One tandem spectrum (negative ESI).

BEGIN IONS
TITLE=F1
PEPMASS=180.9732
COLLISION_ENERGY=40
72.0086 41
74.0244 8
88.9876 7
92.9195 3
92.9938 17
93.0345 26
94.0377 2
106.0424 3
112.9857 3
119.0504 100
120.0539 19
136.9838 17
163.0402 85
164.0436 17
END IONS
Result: Not annotated. The spectrum may be mixed. Eluted at 3.4 min.

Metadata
Organism or sample type: Canis lupus familiaris
MS platform: Thermo Q Exactive Orbitrap
Preparation in this study: Serum (100 µL) precipitated with 8:1:1 acetonitrile:methanol:acetone, dried, reconstituted in 0.1% formic acid; reversed-phase C18-PFP UHPLC, Q Exactive Orbitrap, positive and negative ESI separate injections.
Study design: Serum metabolomes of diabetic dogs were compared with breed-matched healthy control dogs to test whether they resemble human type 1 diabetes. Untargeted LC-MS was run in positive and negative ion modes.
Material: serum
This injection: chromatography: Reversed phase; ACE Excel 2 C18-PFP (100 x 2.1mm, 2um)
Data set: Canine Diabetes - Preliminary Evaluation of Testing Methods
